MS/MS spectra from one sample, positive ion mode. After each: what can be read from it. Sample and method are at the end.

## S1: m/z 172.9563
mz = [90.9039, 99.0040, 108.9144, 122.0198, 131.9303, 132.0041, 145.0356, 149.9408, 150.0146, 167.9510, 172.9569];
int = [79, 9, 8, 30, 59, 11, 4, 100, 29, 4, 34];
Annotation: Reads as inorganic or metal-containing ion. Elutes at 6.0 min.

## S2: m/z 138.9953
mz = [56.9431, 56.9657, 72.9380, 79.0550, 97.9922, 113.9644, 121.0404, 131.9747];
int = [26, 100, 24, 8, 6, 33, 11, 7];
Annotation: Reads as inorganic or metal-containing ion. Elutes at 6.0 min.

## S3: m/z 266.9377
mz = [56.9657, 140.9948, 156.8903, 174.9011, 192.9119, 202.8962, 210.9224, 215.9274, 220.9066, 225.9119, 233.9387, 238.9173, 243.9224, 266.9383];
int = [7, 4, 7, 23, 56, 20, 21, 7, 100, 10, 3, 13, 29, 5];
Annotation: Reads as inorganic or metal-containing ion. Elutes at 6.0 min.

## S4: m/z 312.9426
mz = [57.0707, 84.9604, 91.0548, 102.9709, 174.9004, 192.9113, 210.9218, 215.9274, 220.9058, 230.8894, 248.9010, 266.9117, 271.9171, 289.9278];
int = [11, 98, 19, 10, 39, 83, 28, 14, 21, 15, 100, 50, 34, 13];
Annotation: Reads as inorganic or metal-containing ion. Elutes at 6.0 min.

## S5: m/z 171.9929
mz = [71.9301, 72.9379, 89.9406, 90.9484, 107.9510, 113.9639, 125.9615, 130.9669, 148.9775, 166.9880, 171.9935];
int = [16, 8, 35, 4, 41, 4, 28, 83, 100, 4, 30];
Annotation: Reads as inorganic or metal-containing ion. Elutes at 6.0 min.

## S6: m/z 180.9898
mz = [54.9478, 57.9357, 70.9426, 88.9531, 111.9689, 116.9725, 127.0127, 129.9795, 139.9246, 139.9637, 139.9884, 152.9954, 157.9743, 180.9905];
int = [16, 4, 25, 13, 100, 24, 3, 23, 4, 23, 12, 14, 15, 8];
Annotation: Reads as inorganic or metal-containing ion. Elutes at 6.0 min.

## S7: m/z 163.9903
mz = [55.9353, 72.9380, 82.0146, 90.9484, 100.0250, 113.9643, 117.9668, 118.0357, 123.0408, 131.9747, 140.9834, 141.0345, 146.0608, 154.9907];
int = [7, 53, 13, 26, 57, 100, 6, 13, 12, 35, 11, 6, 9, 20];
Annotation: Likely iron adduct ion: FeC5H6N3+. Elutes at 6.0 min.

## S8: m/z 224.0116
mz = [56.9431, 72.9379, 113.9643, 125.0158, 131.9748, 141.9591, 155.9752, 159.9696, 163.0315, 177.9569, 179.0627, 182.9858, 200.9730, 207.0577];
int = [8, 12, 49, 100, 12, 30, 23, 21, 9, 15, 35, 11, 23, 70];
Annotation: Reads as inorganic or metal-containing ion. Elutes at 6.0 min.

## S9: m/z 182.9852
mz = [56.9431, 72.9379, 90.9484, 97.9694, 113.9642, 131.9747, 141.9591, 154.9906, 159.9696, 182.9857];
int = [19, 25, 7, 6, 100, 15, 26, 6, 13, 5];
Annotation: Reads as inorganic or metal-containing ion. Elutes at 6.1 min.

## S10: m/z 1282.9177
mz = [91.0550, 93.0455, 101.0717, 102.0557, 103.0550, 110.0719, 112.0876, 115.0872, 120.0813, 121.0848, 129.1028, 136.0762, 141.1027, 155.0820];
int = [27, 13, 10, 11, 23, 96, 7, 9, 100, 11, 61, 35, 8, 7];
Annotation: Low-mass fragments fit 120.0813 C8H10N+, 115.0872 C5H11N2O+, 112.0876 C5H10N3+, 110.0719 C5H8N3+, 103.0550 C8H7+, 102.0557 C4H8NO2+, 101.0717 C4H9N2O+, 93.0455 C5H5N2+, 91.0550 C7H7+. Commonly read as 120.0813 (phenylalanine immonium), 110.0719 (histidine immonium), 91.0550 (benzyl or tropylium), though other structures fit. Formula: undetermined. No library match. Elutes at 6.1 min.

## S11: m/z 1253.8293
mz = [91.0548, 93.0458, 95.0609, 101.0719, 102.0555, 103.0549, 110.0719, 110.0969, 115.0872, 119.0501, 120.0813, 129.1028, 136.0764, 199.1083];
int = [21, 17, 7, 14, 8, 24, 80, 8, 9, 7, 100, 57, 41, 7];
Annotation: Low-mass fragments fit 120.0813 C8H10N+, 115.0872 C5H11N2O+, 110.0969 C7H12N+, 110.0719 C5H8N3+, 103.0549 C8H7+, 102.0555 C4H8NO2+, 101.0719 C4H9N2O+, 95.0609 C5H7N2+, 93.0458 C5H5N2+, 91.0548 C7H7+. Commonly read as 120.0813 (phenylalanine immonium), 110.0719 (histidine immonium), 91.0548 (benzyl or tropylium), though other structures fit. Formula: undetermined. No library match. Elutes at 6.1 min.

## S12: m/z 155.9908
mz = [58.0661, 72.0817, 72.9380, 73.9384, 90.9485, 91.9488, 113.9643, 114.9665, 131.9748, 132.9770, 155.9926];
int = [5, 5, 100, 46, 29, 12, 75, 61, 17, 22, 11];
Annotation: Reads as inorganic or metal-containing ion. Elutes at 6.1 min.

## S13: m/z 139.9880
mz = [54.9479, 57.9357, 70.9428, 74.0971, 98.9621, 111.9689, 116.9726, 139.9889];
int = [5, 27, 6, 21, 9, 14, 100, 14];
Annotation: Reads as inorganic or metal-containing ion. Elutes at 6.1 min.

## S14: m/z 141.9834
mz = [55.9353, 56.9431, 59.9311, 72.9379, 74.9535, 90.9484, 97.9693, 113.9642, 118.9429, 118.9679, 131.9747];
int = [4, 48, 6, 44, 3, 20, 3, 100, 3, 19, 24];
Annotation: Reads as inorganic or metal-containing ion. Elutes at 6.1 min.

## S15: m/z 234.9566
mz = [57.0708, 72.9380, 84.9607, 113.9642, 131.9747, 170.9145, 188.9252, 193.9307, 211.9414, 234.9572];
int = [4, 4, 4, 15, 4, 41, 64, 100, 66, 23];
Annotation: Reads as inorganic or metal-containing ion. Elutes at 6.1 min.

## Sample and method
Source: Mus musculus
Instrument: Q Exactive Plus
Extract: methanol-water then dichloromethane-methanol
Health: influenza
Latitude and longitude as deposited: 35.19 N, 97.44 W
Method: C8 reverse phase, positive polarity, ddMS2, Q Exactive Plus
Material: lung tissue
Treatment: influenza A virus infection
Data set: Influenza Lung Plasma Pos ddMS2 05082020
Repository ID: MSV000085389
